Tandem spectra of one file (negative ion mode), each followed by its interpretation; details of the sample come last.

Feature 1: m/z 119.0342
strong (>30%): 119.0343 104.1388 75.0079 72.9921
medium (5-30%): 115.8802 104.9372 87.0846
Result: Tentative composition C4H7O4-. (p = 0.82). Eluted at 2.4 min. Energy setting: 57.
Peaks: 72.9921 C2HO3- loss of C2H6O; 75.0079 C2H3O3- loss of C2H4O; 119.0343 precursor

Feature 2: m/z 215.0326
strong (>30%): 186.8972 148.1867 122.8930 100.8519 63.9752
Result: Likely inorganic or metal-containing ion. (p = 0.65). Eluted at 2.2 min. Energy setting: 57.

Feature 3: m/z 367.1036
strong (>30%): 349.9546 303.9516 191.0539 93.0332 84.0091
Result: [M-H]- of C17H20O9; probably 3-O-Feruloylquinic acid, COc1cc(C=CC(=O)OC2CC(O)(C(=O)O)CC(O)C2O)ccc1O or a near isomer. Much of the strong signal is not assigned to this ion. Eluted at 2.1 min. Energy setting: 57.

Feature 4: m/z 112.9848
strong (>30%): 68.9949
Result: [M-H]- of C2HF3O2; best candidate, uncertain: Trifluoroacetic acid, O=C(O)C(F)(F)F. (p = 0.56). Eluted at 2.4 min. Energy setting: 57.
Structure candidates for C2HF3O2 [M-H]-, most likely first: Trifluoroacetic acid, O=C(O)C(F)(F)F 0.56; 2,2-difluoro-2-hydroxyacetyl fluoride, O=C(F)C(O)(F)F 0.04; something else 0.40
Peaks: 68.9949 CF3- loss of CO2

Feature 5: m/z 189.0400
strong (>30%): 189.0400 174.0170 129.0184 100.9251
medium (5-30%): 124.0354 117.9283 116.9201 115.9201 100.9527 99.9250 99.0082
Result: Tentative composition C7H9O6-. (p = 0.89). Eluted at 2.4 min. Energy setting: 57.
Peaks: 99.0082 C4H3O3- loss of C3H6O3; 129.0184 C5H5O4- loss of C2H4O2; 189.0400 precursor

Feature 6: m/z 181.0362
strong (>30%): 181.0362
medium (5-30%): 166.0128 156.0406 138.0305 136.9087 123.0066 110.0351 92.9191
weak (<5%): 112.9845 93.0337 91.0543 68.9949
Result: Likely formula C6H6N4O3 ([M-H]-, ion C6H5N4O3-). Eluted at 2.2 min. Energy setting: 57.

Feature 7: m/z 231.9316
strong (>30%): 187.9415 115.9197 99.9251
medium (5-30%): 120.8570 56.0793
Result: Likely inorganic or metal-containing ion. (p = 0.65). Eluted at 2.1 min. Energy setting: 57.

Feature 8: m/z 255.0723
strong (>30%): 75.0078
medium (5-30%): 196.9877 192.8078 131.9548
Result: Composition C8H15O9-; not identified further. A better scan would help confirm this. (p = 0.90). Eluted at 2.1 min. Energy setting: 57.
Structure candidates, most likely first: Gluconic acid, O=C(O)C(O)C(O)C(O)C(O)CO as [M+CH3COO]- 0.29; 2,3,4,5,6,7,8-heptahydroxyoctanoic acid, O=C(O)C(O)C(O)C(O)C(O)C(O)C(O)CO as [M-H]- 0.07; something else 0.64
Peaks: 75.0078 C2H3O3-

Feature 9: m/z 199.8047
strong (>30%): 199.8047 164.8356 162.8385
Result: Likely inorganic or metal-containing ion. (p = 0.65). Eluted at 2.3 min. Energy setting: 57.

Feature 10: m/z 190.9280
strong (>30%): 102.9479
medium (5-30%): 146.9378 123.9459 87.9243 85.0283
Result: Likely inorganic or metal-containing ion. (p = 0.80). Eluted at 2.3 min. Energy setting: 57.

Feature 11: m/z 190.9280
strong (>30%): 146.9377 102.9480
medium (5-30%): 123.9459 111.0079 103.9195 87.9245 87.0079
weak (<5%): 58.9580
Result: Likely inorganic or metal-containing ion. (p = 0.80). Eluted at 2.2 min. Energy setting: 57.

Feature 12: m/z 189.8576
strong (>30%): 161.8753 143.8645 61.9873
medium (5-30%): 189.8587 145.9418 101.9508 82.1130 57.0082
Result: Likely inorganic or metal-containing ion. A better scan would help confirm this. (p = 0.78). Eluted at 2.1 min. Energy setting: 57.

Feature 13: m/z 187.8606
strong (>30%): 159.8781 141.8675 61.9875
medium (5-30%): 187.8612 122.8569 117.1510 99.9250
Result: Likely inorganic or metal-containing ion. (p = 0.80). Eluted at 2.1 min. Energy setting: 57.

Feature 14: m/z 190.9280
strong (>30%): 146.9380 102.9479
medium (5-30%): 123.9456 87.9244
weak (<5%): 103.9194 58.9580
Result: Likely inorganic or metal-containing ion. (p = 0.80). Eluted at 2.1 min. Energy setting: 57.

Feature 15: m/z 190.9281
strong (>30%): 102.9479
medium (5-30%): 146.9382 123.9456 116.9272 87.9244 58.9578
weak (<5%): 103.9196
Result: Likely inorganic or metal-containing ion. (p = 0.80). Eluted at 2.4 min. Energy setting: 57.

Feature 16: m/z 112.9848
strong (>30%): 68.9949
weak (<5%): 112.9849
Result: [M-H]- of C2HF3O2; best candidate, uncertain: Trifluoroacetic acid, O=C(O)C(F)(F)F. (p = 0.56). Eluted at 2.3 min. Energy setting: 57.
Structure candidates for C2HF3O2 [M-H]-, most likely first: Trifluoroacetic acid, O=C(O)C(F)(F)F 0.56; 2,2-difluoro-2-hydroxyacetyl fluoride, O=C(F)C(O)(F)F 0.04; something else 0.40
Peaks: 68.9949 CF3- loss of CO2; 112.9849 precursor

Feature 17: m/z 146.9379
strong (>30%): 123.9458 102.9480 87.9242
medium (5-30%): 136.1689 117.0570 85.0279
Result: Likely iron adduct ion: FeC2H3O4-. (p = 0.96). Eluted at 2.0 min. Energy setting: 57.

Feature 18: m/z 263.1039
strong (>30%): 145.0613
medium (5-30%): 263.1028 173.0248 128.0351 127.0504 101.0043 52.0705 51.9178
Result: Likely Phenylacetylglutamine, NC(=O)CCC(NC(=O)Cc1ccccc1)C(=O)O (C13H16N2O4, [M-H]-). Class: Carboxylic acids and derivatives. (p = 0.80). Eluted at 2.1 min. Energy setting: 57.
Structure candidates for C13H16N2O4 [M-H]-, most likely first: Phenylacetylglutamine, NC(=O)CCC(NC(=O)Cc1ccccc1)C(=O)O 0.80; something else 0.20
Peaks: 127.0504 C5H7N2O2-; 128.0351 C5H6NO3-; 145.0613 C5H9N2O3-; 263.1028 precursor

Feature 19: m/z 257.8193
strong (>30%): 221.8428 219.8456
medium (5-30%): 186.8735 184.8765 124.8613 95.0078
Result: Likely inorganic or metal-containing ion. (p = 0.80) The spectrum may be mixed. Eluted at 2.5 min. Energy setting: 57.

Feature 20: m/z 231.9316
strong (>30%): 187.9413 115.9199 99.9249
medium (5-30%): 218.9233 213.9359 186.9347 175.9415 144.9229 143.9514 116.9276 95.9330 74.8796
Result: Likely inorganic or metal-containing ion. (p = 0.80). Eluted at 2.4 min. Energy setting: 57.

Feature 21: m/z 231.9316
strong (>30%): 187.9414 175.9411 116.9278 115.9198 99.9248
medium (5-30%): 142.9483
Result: Likely inorganic or metal-containing ion. (p = 0.80). Eluted at 2.2 min. Energy setting: 57.

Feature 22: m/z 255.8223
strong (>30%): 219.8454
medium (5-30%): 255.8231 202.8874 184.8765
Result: Likely inorganic or metal-containing ion. (p = 0.80). Eluted at 2.3 min. Energy setting: 57.

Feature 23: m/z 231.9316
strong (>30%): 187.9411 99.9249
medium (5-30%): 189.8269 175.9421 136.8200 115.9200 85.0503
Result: Likely inorganic or metal-containing ion. (p = 0.80). Eluted at 2.0 min. Energy setting: 57.

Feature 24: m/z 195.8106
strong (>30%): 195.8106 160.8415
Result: Likely inorganic or metal-containing ion. (p = 0.65). Eluted at 2.3 min. Energy setting: 57.

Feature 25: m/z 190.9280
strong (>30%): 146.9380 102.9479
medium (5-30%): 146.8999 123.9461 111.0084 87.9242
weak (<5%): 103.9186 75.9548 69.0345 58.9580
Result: Likely inorganic or metal-containing ion. (p = 0.80). Eluted at 2.5 min. Energy setting: 57.

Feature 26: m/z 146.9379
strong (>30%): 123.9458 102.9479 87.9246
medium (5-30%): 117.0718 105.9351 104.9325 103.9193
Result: Likely iron adduct ion: FeC2H3O4-. (p = 0.96). Eluted at 2.2 min. Energy setting: 57.

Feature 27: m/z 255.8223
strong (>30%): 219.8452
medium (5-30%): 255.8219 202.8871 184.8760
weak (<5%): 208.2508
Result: Likely inorganic or metal-containing ion. (p = 0.80). Eluted at 2.4 min. Energy setting: 57.

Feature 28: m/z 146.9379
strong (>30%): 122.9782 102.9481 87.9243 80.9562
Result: Likely inorganic or metal-containing ion. (p = 0.65). Eluted at 2.4 min. Energy setting: 57.

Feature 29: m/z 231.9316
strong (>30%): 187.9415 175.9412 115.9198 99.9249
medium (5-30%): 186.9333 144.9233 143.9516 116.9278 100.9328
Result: Likely inorganic or metal-containing ion. (p = 0.80). Eluted at 2.5 min. Energy setting: 57.

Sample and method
Instrument: Thermo Q Exactive HF hybrid Orbitrap
Study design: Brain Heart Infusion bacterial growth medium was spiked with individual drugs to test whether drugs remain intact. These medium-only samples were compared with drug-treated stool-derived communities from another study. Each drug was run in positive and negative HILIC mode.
Medium: Brain Heart Infusion
Run type: medium control
Material: bacterial growth medium
Sample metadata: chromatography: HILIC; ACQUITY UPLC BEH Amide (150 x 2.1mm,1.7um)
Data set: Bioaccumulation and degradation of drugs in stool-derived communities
